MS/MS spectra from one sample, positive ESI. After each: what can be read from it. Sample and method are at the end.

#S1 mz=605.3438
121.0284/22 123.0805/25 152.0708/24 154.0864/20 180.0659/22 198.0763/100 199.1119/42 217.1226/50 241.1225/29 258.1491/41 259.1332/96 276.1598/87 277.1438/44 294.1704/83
By mass alone: 152.0708 C8H10NO2+. Candidate ion formulas, none certain: C32H49N2O9+, score 0.15. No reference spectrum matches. Retention time: 305 s.

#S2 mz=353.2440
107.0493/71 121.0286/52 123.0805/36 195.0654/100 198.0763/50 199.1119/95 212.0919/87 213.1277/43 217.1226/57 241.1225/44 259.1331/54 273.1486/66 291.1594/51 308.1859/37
Neutral losses: C2H7N to 308.1859. By mass alone: 107.0493 C7H7O+. No confident formula. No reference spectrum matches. Retention time: 305 s.

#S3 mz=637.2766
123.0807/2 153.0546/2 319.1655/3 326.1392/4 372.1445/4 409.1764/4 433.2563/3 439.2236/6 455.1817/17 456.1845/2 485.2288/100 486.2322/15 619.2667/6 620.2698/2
Candidate ion formulas, none certain: C34H41N2O10+, score 0.28. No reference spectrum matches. Retention time: 307 s.

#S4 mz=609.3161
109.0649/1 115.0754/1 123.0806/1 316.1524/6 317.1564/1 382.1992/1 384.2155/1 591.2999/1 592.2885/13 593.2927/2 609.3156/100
Neutral losses: NH3 to 592.2885. By mass alone: 123.0806 C8H11O+. No confident formula. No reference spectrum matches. Retention time: 309 s.

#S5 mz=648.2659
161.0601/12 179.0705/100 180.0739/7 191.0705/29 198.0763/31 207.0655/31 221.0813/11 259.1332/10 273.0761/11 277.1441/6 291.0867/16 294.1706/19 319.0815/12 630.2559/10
Neutral losses: H2O to 630.2559. Candidate ion formulas, none certain: C32H42NO13+, score 0.68. Under C32H42NO13+: main product ions: 630.2559 C32H40NO12+, 319.0815 C16H15O7+, 294.1706 C16H24NO4+, 291.0867 C15H15O6+, 277.1441 C16H21O4+, 273.0761 C15H13O5+, 259.1332 C16H19O3+, 221.0813 C12H13O4+, 207.0655 C11H11O4+, 198.0763 C9H12NO4+, 191.0705 C11H11O3+, 179.0705 C10H11O3+, 161.0601 C10H9O2+. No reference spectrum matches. Retention time: 317 s.

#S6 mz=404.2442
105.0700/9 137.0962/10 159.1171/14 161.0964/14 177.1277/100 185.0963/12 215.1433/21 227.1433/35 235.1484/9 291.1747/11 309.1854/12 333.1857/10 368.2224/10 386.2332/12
Best ion formula, uncertain: C23H34NO5+. Retention time: 318 s.
Assigned peaks: 386.2332 C23H32NO4+ loss of H2O; 368.2224 C23H30NO3+ loss of 2 H2O; 333.1857 C23H25O2+ loss of H9NO3; 309.1854 C21H25O2+ loss of C2H9NO3; 291.1747 C21H23O+; 227.1433 C16H19O+; 215.1433 C15H19O+; 185.0963 C13H13O+; 177.1277 C12H17O+; 161.0964 C11H13O+; 159.1171 C12H15+; 137.0962 C9H13O+; 105.0700 C8H9+
Structure candidates for C23H30O5 [M+NH4]+, most likely first: 0.19 Anecortave acetate, CC(=O)OCC(=O)C1(O)CCC2C3CCC4=CC(=O)CCC4(C)C3=CCC21C; 0.03 17-phenyl trinor Prostaglandin E2, O=C(O)CCCC=CCC1C(=O)CC(O)C1C=CC(O)CCc1ccccc1; 0.78 other

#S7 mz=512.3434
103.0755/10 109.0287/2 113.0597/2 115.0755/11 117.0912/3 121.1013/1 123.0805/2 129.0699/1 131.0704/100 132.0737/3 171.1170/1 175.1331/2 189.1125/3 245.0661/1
Best ion formula, uncertain: C24H50NO10+. Retention time: 321 s.
Assigned peaks: 131.0704 C6H11O3+; 115.0755 C6H11O2+; 103.0755 C5H11O2+

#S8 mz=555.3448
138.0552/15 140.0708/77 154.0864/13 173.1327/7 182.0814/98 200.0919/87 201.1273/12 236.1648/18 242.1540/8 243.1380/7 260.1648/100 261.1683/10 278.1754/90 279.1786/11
Possibly a dimer of the ion at 278.1754. By mass alone: 173.1327 C13H17+, 140.0708 C7H10NO2+, 138.0552 C7H8NO2+. No confident formula. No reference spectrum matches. Retention time: 324 s.

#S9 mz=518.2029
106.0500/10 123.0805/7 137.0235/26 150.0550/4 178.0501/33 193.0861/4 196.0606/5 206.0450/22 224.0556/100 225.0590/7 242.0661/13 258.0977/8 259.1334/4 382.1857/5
Candidate ion formulas, none certain: C26H32NO10+, score 0.64. Under C26H32NO10+: peaks explained: 382.1857 C19H28NO7+, 259.1334 C16H19O3+, 258.0977 C11H16NO6+, 242.0661 C10H12NO6+, 224.0556 C10H10NO5+, 206.0450 C10H8NO4+, 196.0606 C9H10NO4+, 193.0861 C11H13O3+, 178.0501 C9H8NO3+, 150.0550 C8H8NO2+, 137.0235 C7H5O3+, 123.0805 C8H11O+. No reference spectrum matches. Retention time: 326 s.

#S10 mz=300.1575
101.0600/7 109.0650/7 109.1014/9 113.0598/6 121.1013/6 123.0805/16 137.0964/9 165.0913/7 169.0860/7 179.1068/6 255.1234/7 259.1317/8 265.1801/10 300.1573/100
Best ion formula, uncertain: C16H23NNaO3+. Retention time: 328 s.
Assigned peaks: 300.1573 C16H23NNaO3+ precursor; 259.1317 C14H20NaO3+ loss of C2H3N; 255.1234 C14H18NNaO2+•; 179.1068 C11H15O2+; 169.0860 C9H13O3+; 165.0913 C10H13O2+; 137.0964 C9H13O+; 123.0805 C8H11O+; 121.1013 C9H13+; 113.0598 C6H9O2+; 109.1014 C8H13+; 109.0650 C7H9O+; 101.0600 C5H9O2+
Structure candidates for C16H23NO3 [M+Na]+, most likely first: 0.15 CCCC(=O)CNC(=O)Oc1cc(C)cc(C(C)C)c1; 0.08 N-[2-(3,4-dimethoxyphenyl)ethyl]cyclopentanecarboxamide, COc1ccc(CCNC(=O)C2CCCC2)cc1OC; 0.77 other

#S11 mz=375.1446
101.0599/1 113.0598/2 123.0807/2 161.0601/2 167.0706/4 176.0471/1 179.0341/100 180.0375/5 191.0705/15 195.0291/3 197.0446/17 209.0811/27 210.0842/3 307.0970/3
Likely formula C20H22O7 ([M+H]+, ion C20H23O7+). Retention time: 340 s.
Assigned peaks: 209.0811 C11H13O4+; 197.0446 C9H9O5+; 191.0705 C11H11O3+; 179.0341 C9H7O4+

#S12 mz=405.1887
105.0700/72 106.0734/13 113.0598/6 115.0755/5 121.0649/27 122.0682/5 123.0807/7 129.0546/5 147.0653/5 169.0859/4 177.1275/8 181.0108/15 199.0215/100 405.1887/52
Best ion formula, uncertain: C20H30NaO7+. Retention time: 349 s.
Assigned peaks: 405.1887 C20H30NaO7+ precursor; 199.0215 C6H8NaO6+; 181.0108 C6H6NaO5+; 177.1275 C12H17O+; 169.0859 C9H13O3+; 147.0653 C6H11O4+; 129.0546 C6H9O3+; 123.0807 C8H11O+; 121.0649 C8H9O+; 115.0755 C6H11O2+; 113.0598 C6H9O2+; 105.0700 C8H9+

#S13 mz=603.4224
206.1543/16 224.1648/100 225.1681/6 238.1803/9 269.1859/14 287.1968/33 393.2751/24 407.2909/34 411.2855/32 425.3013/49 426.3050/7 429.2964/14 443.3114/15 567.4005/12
Best ion formula, uncertain: C32H55N6O5+. Retention time: 364 s.
Assigned peaks: 567.4005 C32H51N6O3+ loss of 2 H2O; 443.3114 C24H39N6O2+; 429.2964 C23H37N6O2+; 407.2909 C23H39N2O4+; 393.2751 C22H37N2O4+; 269.1859 C14H25N2O3+; 238.1803 C14H24NO2+; 224.1648 C13H22NO2+; 206.1543 C13H20NO+

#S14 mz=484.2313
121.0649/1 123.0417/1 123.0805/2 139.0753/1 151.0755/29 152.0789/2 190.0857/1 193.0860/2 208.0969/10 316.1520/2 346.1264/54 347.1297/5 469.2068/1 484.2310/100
Candidate ion formulas, none certain: C25H35NNaO7+, score 0.18. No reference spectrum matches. Retention time: 365 s.

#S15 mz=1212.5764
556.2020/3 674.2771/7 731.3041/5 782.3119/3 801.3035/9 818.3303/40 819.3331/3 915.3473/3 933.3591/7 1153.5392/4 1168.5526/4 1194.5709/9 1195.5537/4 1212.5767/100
Neutral losses: NH3 to 1195.5537, H2O to 1194.5709. No confident formula. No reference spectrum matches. Retention time: 374 s.

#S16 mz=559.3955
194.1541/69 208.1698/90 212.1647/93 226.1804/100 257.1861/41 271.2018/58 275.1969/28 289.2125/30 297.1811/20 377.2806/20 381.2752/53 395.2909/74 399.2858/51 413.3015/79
Best ion formula, uncertain: C29H55N2O8+. Retention time: 394 s.
Assigned peaks: 413.3015 C22H41N2O5+; 399.2858 C21H39N2O5+; 395.2909 C22H39N2O4+; 381.2752 C21H37N2O4+; 297.1811 C15H25N2O4+; 289.2125 C14H29N2O4+; 275.1969 C13H27N2O4+; 271.2018 C14H27N2O3+; 257.1861 C13H25N2O3+; 226.1804 C13H24NO2+; 212.1647 C12H22NO2+; 208.1698 C13H22NO+; 194.1541 C12H20NO+

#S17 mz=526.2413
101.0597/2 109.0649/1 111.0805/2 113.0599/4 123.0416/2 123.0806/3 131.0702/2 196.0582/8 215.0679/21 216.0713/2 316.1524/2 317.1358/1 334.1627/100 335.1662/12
Candidate ion formulas, none certain: C27H37NNaO8+, score 0.48. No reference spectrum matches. Retention time: 395 s.

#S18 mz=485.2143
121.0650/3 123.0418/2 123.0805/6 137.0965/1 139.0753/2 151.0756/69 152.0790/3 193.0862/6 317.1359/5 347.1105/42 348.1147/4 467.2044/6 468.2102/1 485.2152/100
No confident formula. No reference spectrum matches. Retention time: 396 s.

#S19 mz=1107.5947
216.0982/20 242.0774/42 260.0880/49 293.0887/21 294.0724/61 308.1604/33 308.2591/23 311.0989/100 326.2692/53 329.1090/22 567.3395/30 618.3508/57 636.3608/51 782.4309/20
No confident formula. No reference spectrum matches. Retention time: 399 s.

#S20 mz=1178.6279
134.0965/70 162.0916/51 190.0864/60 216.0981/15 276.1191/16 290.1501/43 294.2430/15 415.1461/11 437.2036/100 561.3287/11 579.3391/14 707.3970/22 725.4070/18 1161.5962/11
By mass alone: 134.0965 C9H12N+. No confident formula. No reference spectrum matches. Retention time: 405 s.

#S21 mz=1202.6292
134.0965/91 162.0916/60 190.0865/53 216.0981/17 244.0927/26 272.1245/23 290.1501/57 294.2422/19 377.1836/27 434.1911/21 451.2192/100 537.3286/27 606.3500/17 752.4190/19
By mass alone: 134.0965 C9H12N+. No confident formula. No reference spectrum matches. Retention time: 407 s.

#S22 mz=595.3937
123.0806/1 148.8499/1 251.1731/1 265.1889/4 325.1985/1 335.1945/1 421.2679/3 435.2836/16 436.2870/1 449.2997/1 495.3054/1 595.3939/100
Best ion formula, uncertain: C30H56N2NaO8+. Retention time: 416 s.
Assigned peaks: 595.3939 C30H56N2NaO8+ precursor; 495.3054 C24H44N2NaO7+; 435.2836 C22H40N2NaO5+; 421.2679 C21H38N2NaO5+; 335.1945 C16H28N2NaO4+; 265.1889 C13H26N2NaO2+; 251.1731 C12H24N2NaO2+; 123.0806 C8H11O+
Structure candidates for C30H56N2O8 [M+Na]+, most likely first: 0.46 Dudomycin A, CC(C)CCC(O)CC(=O)NCCCCC(NC(=O)CC(CCC(C)C)OC(=O)CC(O)CCC(C)C)C(=O)O; 0.54 other

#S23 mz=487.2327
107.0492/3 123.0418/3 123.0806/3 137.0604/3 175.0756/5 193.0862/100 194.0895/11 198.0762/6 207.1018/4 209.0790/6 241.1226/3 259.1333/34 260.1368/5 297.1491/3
Best ion formula, uncertain: C27H35O8+. Retention time: 417 s.
Assigned peaks: 259.1333 C16H19O3+; 207.1018 C12H15O3+; 193.0862 C11H13O3+; 175.0756 C11H11O2+

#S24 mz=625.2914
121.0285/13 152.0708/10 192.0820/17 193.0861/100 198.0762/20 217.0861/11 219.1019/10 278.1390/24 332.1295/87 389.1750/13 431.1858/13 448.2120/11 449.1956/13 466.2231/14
Best ion formula, uncertain: C37H41N2O7+. Retention time: 427 s.
Assigned peaks: 466.2231 C27H32NO6+; 449.1956 C27H29O6+; 448.2120 C27H30NO5+; 431.1858 C27H27O5+; 389.1750 C25H25O4+; 332.1295 C21H18NO3+; 278.1390 C15H20NO4+; 219.1019 C13H15O3+; 217.0861 C13H13O3+; 198.0762 C9H12NO4+; 193.0861 C11H13O3+; 192.0820 C14H10N+; 152.0708 C8H10NO2+; 121.0285 C7H5O2+

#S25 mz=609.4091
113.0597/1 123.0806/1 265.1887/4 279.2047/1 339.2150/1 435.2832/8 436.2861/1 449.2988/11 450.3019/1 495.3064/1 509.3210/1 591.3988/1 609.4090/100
Best ion formula, uncertain: C31H58N2NaO8+. Retention time: 430 s.
Assigned peaks: 609.4090 C31H58N2NaO8+ precursor; 591.3988 C31H56N2NaO7+ loss of H2O; 509.3210 C25H46N2NaO7+; 449.2988 C23H42N2NaO5+; 435.2832 C22H40N2NaO5+; 339.2150 C17H32NaO5+; 279.2047 C14H28N2NaO2+; 265.1887 C13H26N2NaO2+; 123.0806 C8H11O+; 113.0597 C6H9O2+

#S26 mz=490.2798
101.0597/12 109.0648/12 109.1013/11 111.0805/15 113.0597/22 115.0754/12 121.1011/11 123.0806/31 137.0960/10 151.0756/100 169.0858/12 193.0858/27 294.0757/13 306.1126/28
Best ion formula, uncertain: C27H40NO7+. Retention time: 432 s.
Assigned peaks: 193.0858 C11H13O3+; 169.0858 C9H13O3+; 151.0756 C9H11O2+; 137.0960 C9H13O+; 123.0806 C8H11O+; 121.1011 C9H13+; 115.0754 C6H11O2+; 113.0597 C6H9O2+; 111.0805 C7H11O+; 109.1013 C8H13+; 109.0648 C7H9O+; 101.0597 C5H9O2+

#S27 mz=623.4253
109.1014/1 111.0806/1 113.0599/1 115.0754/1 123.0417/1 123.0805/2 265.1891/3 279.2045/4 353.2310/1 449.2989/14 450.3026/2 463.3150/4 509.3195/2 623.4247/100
By mass alone: 113.0599 C6H9O2+, 111.0806 C7H11O+. No confident formula. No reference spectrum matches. Retention time: 442 s.

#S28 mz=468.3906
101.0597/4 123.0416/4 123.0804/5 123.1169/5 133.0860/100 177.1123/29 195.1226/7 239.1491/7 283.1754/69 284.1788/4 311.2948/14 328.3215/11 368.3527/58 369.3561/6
Best ion formula, uncertain: C24H54NO7+. A better scan would help confirm this. Retention time: 468 s.
Assigned peaks: 368.3527 C23H46NO2+; 283.1754 C12H27O7+; 239.1491 C10H23O6+; 195.1226 C8H19O5+; 123.1169 C9H15+; 123.0804 C8H11O+

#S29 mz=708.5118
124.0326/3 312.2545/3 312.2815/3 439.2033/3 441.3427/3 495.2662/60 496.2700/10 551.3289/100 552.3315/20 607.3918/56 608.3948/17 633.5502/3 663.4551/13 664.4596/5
Neutral losses: C2H7N to 663.4551. Candidate ion formulas, none certain: C37H76NO7P2+, score 0.10. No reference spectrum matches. Retention time: 623 s.

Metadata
Sample origin: Streptomyces sp.
MS platform: Q Exactive
Sample metadata: material: culture extract; time: 14 days; method: C18 reversed phase, positive mode DDA, Q Exactive; extract: methanol; medium: ISP-2 agar
Data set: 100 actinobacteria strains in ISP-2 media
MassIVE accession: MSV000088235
